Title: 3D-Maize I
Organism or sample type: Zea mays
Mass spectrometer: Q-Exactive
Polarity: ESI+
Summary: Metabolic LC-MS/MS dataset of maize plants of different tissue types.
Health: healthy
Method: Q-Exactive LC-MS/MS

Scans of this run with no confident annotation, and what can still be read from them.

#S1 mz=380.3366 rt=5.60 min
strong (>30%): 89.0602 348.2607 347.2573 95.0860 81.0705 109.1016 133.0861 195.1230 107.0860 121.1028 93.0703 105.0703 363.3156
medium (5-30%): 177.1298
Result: Low-mass fragments fit 109.1016 C8H13+, 107.0860 C8H11+, 105.0703 C8H9+, 95.0860 C7H11+, 93.0703 C7H9+, 89.0602 C4H9O2+, 81.0705 C6H9+.

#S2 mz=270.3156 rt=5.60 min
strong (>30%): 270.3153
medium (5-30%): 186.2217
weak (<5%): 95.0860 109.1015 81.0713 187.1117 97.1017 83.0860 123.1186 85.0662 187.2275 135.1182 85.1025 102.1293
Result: Composition C18H40N+; not identified further. A better scan would help confirm this.

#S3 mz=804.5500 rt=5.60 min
strong (>30%): 146.9818 [C2H5NaO4P+] 621.4844 86.0970 [C5H12N+]
medium (5-30%): 745.4783 [C41H71NaO8P+ (loss of C3H9N)] 622.4883 804.5543 [C44H80NNaO8P+ precursor] 81.0705 [C6H9+] 95.0860 [C7H11+] 746.4810 599.5008 [C37H68NaO4+] 184.0736 109.1015 [C8H13+] 93.0704 [C7H9+] 79.0549 [C6H7+]
Result: A weak lead: PC 36:4, C44H80NO8P, [M+Na]+. (p = 0.59)

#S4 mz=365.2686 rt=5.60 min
strong (>30%): 365.2685 [C22H37O4+ precursor]
medium (5-30%): 347.2578 [C22H35O3+ (loss of H2O)]
weak (<5%): 348.2618 81.0705 [C6H9+] 95.0859 [C7H11+] 305.2466 109.1015 [C8H13+] 107.0860 [C8H11+] 135.1169 [C10H15+] 121.1013 159.1190 319.2682 93.0703 [C7H9+] 119.0857 [C9H11+]
Result: Likely formula C22H36O4 ([M+H]+, ion C22H37O4+). (p = 0.74)

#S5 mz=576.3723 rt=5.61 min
strong (>30%): 413.2895 [C23H41O6+] 185.0809 [C9H13O4+] 111.0444 [C6H7O2+] 427.3053 [C24H43O6+] 414.2931 285.2422 [C17H33O3+] 129.0547 [C6H9O3+]
medium (5-30%): 203.0913 [C9H15O5+] 95.0860 [C7H11+] 101.0602 [C5H9O2+] 81.0705 [C6H9+] 109.1015 [C8H13+] 147.0653 [C6H11O4+] 299.2577 [C18H35O3+]
Result: Tentative composition C29H54NO10+.

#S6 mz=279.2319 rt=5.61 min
strong (>30%): 149.0233 95.0860 [C7H11+] 81.0705 [C6H9+] 109.1015 [C8H13+] 279.2316 [C18H31O2+ precursor]
medium (5-30%): 123.1170 150.0267 137.1324 [C10H17+] 83.0861 [C6H11+] 97.1016 [C7H13+] 121.1013 107.0858 [C8H11+] 135.1167 [C10H15+] 93.0702 [C7H9+]
Result: Composition C18H31O2+; not identified further. Class: Fatty Acyls. (p = 1.00)

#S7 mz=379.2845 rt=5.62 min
strong (>30%): 347.2577 [C22H35O3+ (loss of CH4O)] 81.0705 [C6H9+] 95.0860 [C7H11+] 97.0652 [C6H9O+]
medium (5-30%): 348.2615 109.1015 [C8H13+] 107.0859 [C8H11+] 123.1169 121.1014 93.0704 [C7H9+] 135.1168 [C10H15+] 379.2896 [C23H39O4+ precursor] 147.1169 [C11H15+] 119.0872
Result: Tentative composition C23H39O4+. (p = 0.87).
Possible structures for C23H38O4 [M+H]+ (probability): CCC=CC=CC=CCCCCCCCCC1(C)CC(C)(CC(=O)O)OO1 12%; COC1(OC)CCC2(C)C(CCC3C2CCC2(C)C(OC(C)=O)CCC32)C1 9%; C=C1CCC2C(C)(COC(C)=O)CCCC2(C)C1CCC(C)CC(=O)OC 7%; other 72%

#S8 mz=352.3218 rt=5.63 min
strong (>30%): 95.0860 [C7H11+] 335.2942 [C22H39O2+ (loss of NH3)] 81.0705 [C6H9+] 109.1015 [C8H13+] 123.1171
medium (5-30%): 336.2976 83.0869 121.1014 97.1017 [C7H13+] 352.3230 [C22H42NO2+ precursor] 137.1326 [C10H17+] 135.1169 [C10H15+] 107.0859 [C8H11+] 317.2828
Result: A weak lead: FA 22:3, C22H38O2, [M+NH4]+. (p = 0.54)

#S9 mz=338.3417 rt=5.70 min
strong (>30%): 338.3414 [C22H44NO+ precursor] 83.0861 [C6H11+] 97.1017 [C7H13+] 95.0860 [C7H11+] 81.0705 [C6H9+] 321.3207 109.1027 121.1030 135.1169 [C10H15+] 111.1172 [C8H15+] 303.3098 149.1325 [C11H17+]
medium (5-30%): 321.2829 114.0916 [C6H12NO+]
Result: Likely formula C22H43NO ([M+H]+, ion C22H44NO+). Class: Fatty Acyls. (p = 0.97)

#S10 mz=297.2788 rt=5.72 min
strong (>30%): 297.2785 [C19H37O2+ precursor] 256.2632 95.0860 [C7H11+] 81.0705 [C6H9+] 109.1016 [C8H13+]
medium (5-30%): 83.0861 [C6H11+] 97.1017 [C7H13+] 85.0662 123.1171 257.2712 186.2218 121.1014 137.1342 149.1328 [C11H17+]
Result: Likely formula C19H36O2 ([M+H]+, ion C19H37O2+). (p = 0.84)

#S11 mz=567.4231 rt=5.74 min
strong (>30%): 269.2476 [C17H33O2+] 119.0857 [C9H11+] 135.1168 [C10H15+] 121.1014 95.0860 [C7H11+] 109.1015 [C8H13+] 133.1013 [C10H13+] 107.0858 [C8H11+] 145.1012 [C11H13+] 93.0703 [C7H9+] 89.0602 81.0705 [C6H9+] 175.1481 [C13H19+] 105.0703 [C8H9+]
Result: Likely formula C40H54O2 ([M+H]+, ion C40H55O2+). Class: Prenol lipids. (p = 0.82).
Possible structures for C40H54O2 [M+H]+ (probability): Diatoxanthin, CC(C#CC1=C(C)CC(O)CC1(C)C)=CC=CC(C)=CC=CC=C(C)C=CC=C(C)C=CC1=C(C)CC(O)CC1(C)C 10%; other 90%

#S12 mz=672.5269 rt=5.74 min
strong (>30%): 89.0602 [C4H9O2+] 133.0860 [C6H13O3+]
medium (5-30%): 177.1122 [C8H17O4+] 85.1017 [C6H13+] 313.2732 [C19H37O3+] 87.0447 [C4H7O2+] 117.0912 [C6H13O2+] 97.1017 [C7H13+] 83.0862 [C6H11+] 95.0870 81.0705 [C6H9+] 447.3490 221.1381 [C10H21O5+]
weak (<5%): 285.2791 [C18H37O2+]
Result: Likely formula C34H70O11 ([M+NH4]+, ion C34H74NO11+). Class: Organooxygen compounds. (p = 0.75).
Possible structures for C34H70O11 [M+NH4]+ (probability): CCCCCCCCCCCCCCOCCOCCOCCOCCOCCOCCOCCOCCOCCOCCO 21%; other 79%

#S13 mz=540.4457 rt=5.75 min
strong (>30%): 89.0602 133.0860
medium (5-30%): 177.1121 327.2013 [C14H31O8+] 340.3208 85.1017 [C6H13+] 283.2628 [C18H35O2+] 523.4221 [C28H59O8+ (loss of NH3)] 123.1170 97.1017 [C7H13+] 81.0704 [C6H9+] 83.0861 [C6H11+]
weak (<5%): 134.0895 102.0918
Result: Tentatively CCCCCCCCCCCCCCOCCOCCOCCOCCOCCOCCOCCO or a related isomer (C28H58O8, [M+NH4]+). (p = 0.52).
Possible structures for C28H58O8 [M+NH4]+ (probability): CCCCCCCCCCCCCCOCCOCCOCCOCCOCCOCCOCCO 52%; other 48%

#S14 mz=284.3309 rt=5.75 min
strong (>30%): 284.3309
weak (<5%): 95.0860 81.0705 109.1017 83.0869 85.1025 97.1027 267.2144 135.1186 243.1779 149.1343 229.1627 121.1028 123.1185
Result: Tentative composition C19H42N+. A better scan would help confirm this.

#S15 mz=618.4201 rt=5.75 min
strong (>30%): 455.3365 [C26H47O6+] 185.0808 [C9H13O4+] 213.1120 [C11H17O4+] 469.3525 [C27H49O6+] 199.0965 [C10H15O4+] 456.3399 83.0861 [C6H11+]
medium (5-30%): 143.0702 [C7H11O3+] 175.0966 [C8H15O4+] 313.2735 [C19H37O3+] 111.0443 [C6H7O2+] 95.0860 [C7H11+] 441.3204 [C25H45O6+] 129.0563
Result: Tentative composition C32H60NO10+. (p = 0.51)

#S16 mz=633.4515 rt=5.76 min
strong (>30%): 633.4546 [C32H66NaO10+ precursor]
medium (5-30%): 213.1120 [C11H17O4+] 469.3526 [C25H50NaO6+] 470.3555 83.0861 [C6H11+] 175.0966 [C8H15O4+] 214.1190
weak (<5%): 95.0860 [C7H11+] 441.3200 [C23H46NaO6+] 109.1027 185.0811 [C9H13O4+] 81.0704 [C6H9+] 227.1277 [C12H19O4+] 111.0808 [C7H11O+]
Result: Likely formula C32H66O10 ([M+Na]+, ion C32H66NaO10+). Class: Organooxygen compounds. Another ion of the same compound would help confirm this. (p = 0.88)

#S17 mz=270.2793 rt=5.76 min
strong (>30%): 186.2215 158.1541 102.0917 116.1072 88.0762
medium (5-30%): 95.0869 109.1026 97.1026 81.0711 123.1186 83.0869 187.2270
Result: Tentative formulas, best first: C17H36NO+ (score 0.86, explains 57%). If right, neutral C17H35NO, [M+H]+. Under C17H36NO+: fragments: 186.2215 C12H28N+, 158.1541 C9H20NO+, 116.1072 C6H14NO+, 102.0917 C5H12NO+, 88.0762 C4H10NO+.

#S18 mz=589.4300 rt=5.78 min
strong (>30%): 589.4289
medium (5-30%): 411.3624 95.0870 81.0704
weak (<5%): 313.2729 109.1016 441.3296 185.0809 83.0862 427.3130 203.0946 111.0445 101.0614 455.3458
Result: Composition C30H62NaO9+; not identified further. Another ion of the same compound would help confirm this.

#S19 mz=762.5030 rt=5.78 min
strong (>30%): 236.1492 [C10H22NO5+] 184.0734 227.1277 [C12H19O4+] 189.1120 [C9H17O4+] 498.3782 125.0978
medium (5-30%): 500.3939 97.1016 [C7H13+] 144.1022 [C7H14NO2+] 109.1014 [C8H13+] 480.3675 482.3843 81.0704 [C6H9+] 185.0781
Result: Tentative composition C41H74NNaO8P+. Class: Glycerophospholipids. Another ion of the same compound would help confirm this. (p = 0.89)

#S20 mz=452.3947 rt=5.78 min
strong (>30%): 89.0602 133.0860
medium (5-30%): 239.1488 [C10H23O6+] 435.3678 [C24H51O6+ (loss of NH3)] 85.1017 [C6H13+] 177.1120 436.3709 134.0894 151.0965 [C6H15O4+] 90.0635
weak (<5%): 83.0861 [C6H11+] 97.1016 [C7H13+] 195.1226 107.0706
Result: Tentatively CCCCCCCCCCCCCCOCCOCCOCCOCCOCCO or a related isomer (C24H50O6, [M+NH4]+). (p = 0.55).
Possible structures for C24H50O6 [M+NH4]+ (probability): CCCCCCCCCCCCCCOCCOCCOCCOCCOCCO 55%; other 45%

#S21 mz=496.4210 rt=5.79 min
strong (>30%): 89.0602 133.0860
medium (5-30%): 177.1122 85.1017 [C6H13+] 283.1750 [C12H27O7+] 479.3936 [C26H55O7+ (loss of NH3)] 97.1016 [C7H13+] 112.0873 285.2788
weak (<5%): 480.3979 83.0862 [C6H11+] 90.0634 87.0446 134.0893
Result: Tentatively 3,6,9,12,15,18-Hexaoxadotriacontan-1-ol, CCCCCCCCCCCCCCOCCOCCOCCOCCOCCOCCO or a related isomer (C26H54O7, [M+NH4]+). (p = 0.58).
Possible structures for C26H54O7 [M+NH4]+ (probability): 3,6,9,12,15,18-Hexaoxadotriacontan-1-ol, CCCCCCCCCCCCCCOCCOCCOCCOCCOCCOCCO 58%; other 42%

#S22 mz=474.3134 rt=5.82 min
strong (>30%): 362.1877 [C20H29NO3P+] 306.1251 [C16H21NO3P+] 418.2504 [C24H37NO3P+ (loss of C4H8)] 250.0625 [C12H13NO3P+]
medium (5-30%): 363.1911 403.2028 419.2540 307.1288 474.3123 [C28H45NO3P+ precursor] 459.2659 171.1016 347.1405 251.0661
weak (<5%): 291.0780
Result: Tentative composition C28H45NO3P+. Class: Benzene and substituted derivatives. (p = 0.72).
Possible structures for C28H44NO3P [M+H]+ (probability): CC(C)(C)c1ccc(OP(N)(=O)Oc2ccc(C(C)(C)C)cc2C(C)(C)C)c(C(C)(C)C)c1 (in silico) 18%; other 82%

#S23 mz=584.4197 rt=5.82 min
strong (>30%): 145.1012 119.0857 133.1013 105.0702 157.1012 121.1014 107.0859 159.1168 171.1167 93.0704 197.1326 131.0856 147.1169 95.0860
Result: Low-mass fragments fit 171.1167 C13H15+, 159.1168 C12H15+, 157.1012 C12H13+, 147.1169 C11H15+, 145.1012 C11H13+, 133.1013 C10H13+, 131.0856 C10H11+, 119.0857 C9H11+, 107.0859 C8H11+, 105.0702 C8H9+, 95.0860 C7H11+, 93.0704 C7H9+.

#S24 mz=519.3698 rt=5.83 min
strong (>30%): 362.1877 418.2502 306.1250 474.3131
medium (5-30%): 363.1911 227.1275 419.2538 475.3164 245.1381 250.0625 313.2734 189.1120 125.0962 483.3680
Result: Precursor loses C2H7N to 474.3131.

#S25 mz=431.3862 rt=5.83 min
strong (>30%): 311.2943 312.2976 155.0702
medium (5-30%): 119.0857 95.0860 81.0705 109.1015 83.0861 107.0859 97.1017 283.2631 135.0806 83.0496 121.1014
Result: Low-mass fragments fit 119.0857 C9H11+, 109.1015 C8H13+, 107.0859 C8H11+, 97.1017 C7H13+, 95.0860 C7H11+, 83.0861 C6H11+, 83.0496 C5H7O+, 81.0705 C6H9+.

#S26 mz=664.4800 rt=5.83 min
strong (>30%): 137.0597 [C8H9O2+] 277.1796 [C17H25O3+] 611.4302 [C38H59O6+ (loss of 2 H2O + NH3)] 335.2576 [C21H35O3+] 295.1902 [C17H27O4+]
medium (5-30%): 612.4338 351.2163 [C20H31O5+] 231.1742 [C16H23O+] 81.0704 [C6H9+] 249.1845 [C16H25O2+] 95.0860 [C7H11+] 111.0443 [C6H7O2+] 278.1833 336.2611
Result: Likely formula C38H62O8 ([M+NH4]+, ion C38H66NO8+). (p = 0.86)

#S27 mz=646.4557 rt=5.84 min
strong (>30%): 213.1120 [C11H17O4+] 483.3679 [C28H51O6+] 227.1275 [C12H19O4+] 185.0808 [C9H13O4+] 83.0861 [C6H11+] 175.0966 [C8H15O4+]
medium (5-30%): 484.3705 95.0860 [C7H11+] 81.0705 [C6H9+] 373.1856 [C18H29O8+] 125.0978 455.3369 [C26H47O6+] 111.0807 [C7H11O+] 97.1016 [C7H13+]
Result: Tentative composition C34H64NO10+.

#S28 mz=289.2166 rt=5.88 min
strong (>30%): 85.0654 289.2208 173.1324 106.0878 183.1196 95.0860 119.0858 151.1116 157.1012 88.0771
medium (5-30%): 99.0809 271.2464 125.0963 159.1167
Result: Low-mass fragments fit 173.1324 C13H17+, 159.1167 C12H15+, 157.1012 C12H13+, 119.0858 C9H11+, 99.0809 C6H11O+, 95.0860 C7H11+, 85.0654 C5H9O+.

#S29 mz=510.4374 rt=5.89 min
strong (>30%): 89.0602 133.0860
medium (5-30%): 283.1750 [C12H27O7+] 177.1121 85.1017 [C6H13+] 493.4097 [C27H57O7+ (loss of NH3)] 494.4141 299.2944 97.1016 [C7H13+] 83.0862 [C6H11+]
weak (<5%): 90.0635 134.0893 111.1171 [C8H15+] 117.0913
Result: Tentatively CCCCCCCCCCCCCCCOCCOCCOCCOCCOCCOCCO or a related isomer (C27H56O7, [M+NH4]+). Class: Organooxygen compounds. (p = 0.51).
Possible structures for C27H56O7 [M+NH4]+ (probability): CCCCCCCCCCCCCCCOCCOCCOCCOCCOCCOCCO 51%; other 49%
